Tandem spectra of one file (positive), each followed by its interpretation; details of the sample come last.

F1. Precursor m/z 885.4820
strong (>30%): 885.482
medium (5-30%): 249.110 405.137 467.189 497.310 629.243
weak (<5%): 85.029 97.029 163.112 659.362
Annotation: Likely formula C43H74O17 ([M+Na]+, ion C43H74NaO17+). Estimated probability 0.81. Energy setting: 27.5.
Peak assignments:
m/z 85.029 C4H5O2+
m/z 97.029 C5H5O2+
m/z 163.112 C11H15O+
m/z 249.110 C12H18NaO4+
m/z 405.137 C15H26NaO11+
m/z 467.189 C21H32NaO10+
m/z 497.310 C25H46NaO8+
m/z 629.243 C27H42NaO15+
m/z 659.362 C31H56NaO13+
m/z 885.482 C43H74NaO17+ precursor

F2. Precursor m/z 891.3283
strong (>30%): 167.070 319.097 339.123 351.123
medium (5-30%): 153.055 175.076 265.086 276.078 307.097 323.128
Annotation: Best ion formula, uncertain: C43H55O20+. Estimated probability 0.73. Energy setting: 27.5.
Peak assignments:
m/z 153.055 C8H9O3+
m/z 167.070 C9H11O3+
m/z 175.076 C11H11O2+
m/z 265.086 C17H13O3+
m/z 276.078 C18H12O3+•
m/z 307.097 C19H15O4+
m/z 319.097 C20H15O4+
m/z 323.128 C20H19O4+
m/z 339.123 C20H19O5+
m/z 351.123 C21H19O5+

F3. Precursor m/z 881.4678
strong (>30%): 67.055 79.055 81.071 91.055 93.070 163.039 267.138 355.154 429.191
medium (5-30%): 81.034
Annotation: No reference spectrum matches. No confident formula. Small ions: 93.070 C7H9+, 91.055 C7H7+, 81.071 C6H9+, 81.034 C5H5O+, 79.055 C6H7+. Energy setting: 27.5.

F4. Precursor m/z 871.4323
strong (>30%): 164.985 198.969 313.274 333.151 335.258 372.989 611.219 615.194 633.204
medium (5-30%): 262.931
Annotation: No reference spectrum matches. No confident formula. Energy setting: 27.5.

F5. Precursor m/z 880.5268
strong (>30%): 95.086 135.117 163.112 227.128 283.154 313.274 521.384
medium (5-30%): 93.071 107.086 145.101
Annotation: Likely formula C43H74O17 ([M+NH4]+, ion C43H78NO17+). Estimated probability 0.76. Energy setting: 27.5.
Peak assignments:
m/z 93.071 C7H9+
m/z 95.086 C7H11+
m/z 107.086 C8H11+
m/z 135.117 C10H15+
m/z 145.101 C11H13+
m/z 163.112 C11H15O+
m/z 227.128 C12H19O4+
m/z 283.154 C15H23O5+
m/z 313.274 C19H37O3+
m/z 521.384 C31H53O6+

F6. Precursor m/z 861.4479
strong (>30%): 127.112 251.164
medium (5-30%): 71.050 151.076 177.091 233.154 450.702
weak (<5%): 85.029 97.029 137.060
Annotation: Best ion formula, uncertain: C42H69O18+. Estimated probability 0.79. Energy setting: 27.5.
Peak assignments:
m/z 71.050 C4H7O+
m/z 85.029 C4H5O2+
m/z 127.112 C8H15O+
m/z 151.076 C9H11O2+
m/z 177.091 C11H13O2+
m/z 233.154 C15H21O2+
m/z 251.164 C15H23O3+

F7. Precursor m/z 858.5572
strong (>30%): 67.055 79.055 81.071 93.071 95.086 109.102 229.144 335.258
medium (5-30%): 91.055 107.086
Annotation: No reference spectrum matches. No confident formula. Small ions: 109.102 C8H13+, 107.086 C8H11+, 95.086 C7H11+, 93.071 C7H9+, 91.055 C7H7+, 81.071 C6H9+, 79.055 C6H7+. Energy setting: 27.5.

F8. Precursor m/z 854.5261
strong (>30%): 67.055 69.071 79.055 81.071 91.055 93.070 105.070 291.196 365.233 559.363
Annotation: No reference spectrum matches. No confident formula. Small ions: 105.070 C8H9+, 93.070 C7H9+, 91.055 C7H7+, 81.071 C6H9+, 79.055 C6H7+. Energy setting: 27.5.

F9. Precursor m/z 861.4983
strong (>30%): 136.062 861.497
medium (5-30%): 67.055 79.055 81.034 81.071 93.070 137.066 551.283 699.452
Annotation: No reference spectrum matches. No confident formula. Small ions: 136.062 C5H6N5+, 93.070 C7H9+, 81.071 C6H9+, 81.034 C5H5O+, 79.055 C6H7+. Energy setting: 27.5.

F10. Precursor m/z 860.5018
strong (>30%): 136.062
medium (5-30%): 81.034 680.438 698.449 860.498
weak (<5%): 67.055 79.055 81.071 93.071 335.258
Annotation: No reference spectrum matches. No confident formula. Neutral losses: C6H10O5 to 698.449. Small ions: 136.062 C5H6N5+, 81.034 C5H5O+. Energy setting: 27.5.

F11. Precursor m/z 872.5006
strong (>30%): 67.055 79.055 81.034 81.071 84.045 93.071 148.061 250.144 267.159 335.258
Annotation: Best ion formula, uncertain: C44H74NO16+. Estimated probability 0.76. Energy setting: 27.5.
Peak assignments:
m/z 67.055 C5H7+
m/z 79.055 C6H7+
m/z 81.034 C5H5O+
m/z 81.071 C6H9+
m/z 84.045 C4H6NO+
m/z 93.071 C7H9+
m/z 148.061 C5H10NO4+
m/z 250.144 C14H20NO3+
m/z 267.159 C15H23O4+
m/z 335.258 C21H35O3+

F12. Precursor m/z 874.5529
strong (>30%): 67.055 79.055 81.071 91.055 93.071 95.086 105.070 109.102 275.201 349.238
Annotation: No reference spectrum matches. No confident formula. Small ions: 109.102 C8H13+, 105.070 C8H9+, 95.086 C7H11+, 93.071 C7H9+, 91.055 C7H7+, 81.071 C6H9+. Energy setting: 27.5.

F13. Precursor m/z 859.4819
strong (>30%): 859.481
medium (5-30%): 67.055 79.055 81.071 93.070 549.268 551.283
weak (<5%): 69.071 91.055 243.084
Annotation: Best ion formula, uncertain: C45H72NaO14+. Estimated probability 0.65. Energy setting: 27.5.
Peak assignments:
m/z 67.055 C5H7+
m/z 69.071 C5H9+
m/z 79.055 C6H7+
m/z 81.071 C6H9+
m/z 91.055 C7H7+
m/z 93.070 C7H9+
m/z 243.084 C9H16NaO6+
m/z 549.268 C27H42NaO10+
m/z 551.283 C27H44NaO10+
m/z 859.481 C45H72NaO14+ precursor

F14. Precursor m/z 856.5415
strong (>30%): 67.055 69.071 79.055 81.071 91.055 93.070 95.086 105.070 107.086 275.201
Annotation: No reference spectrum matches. No confident formula. Small ions: 107.086 C8H11+, 105.070 C8H9+, 95.086 C7H11+, 93.070 C7H9+, 91.055 C7H7+, 81.071 C6H9+, 79.055 C6H7+. Energy setting: 27.5.

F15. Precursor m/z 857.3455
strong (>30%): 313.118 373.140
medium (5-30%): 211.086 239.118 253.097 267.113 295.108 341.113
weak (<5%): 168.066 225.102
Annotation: Best ion formula, uncertain: C41H53N4O16+. Estimated probability 0.67. Energy setting: 27.5.
Peak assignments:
m/z 168.066 C8H10NO3+
m/z 211.086 C13H11N2O+
m/z 225.102 C14H13N2O+
m/z 239.118 C15H15N2O+
m/z 253.097 C15H13N2O2+
m/z 267.113 C16H15N2O2+
m/z 295.108 C17H15N2O3+
m/z 313.118 C17H17N2O4+
m/z 341.113 C18H17N2O5+
m/z 373.140 C19H21N2O6+

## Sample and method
Species named by the depositors: Helianthus annuus
Instrument: Q Exactive
Project: Reference metabolome of Helianthus annuus, several tissues, redundant spectra removed
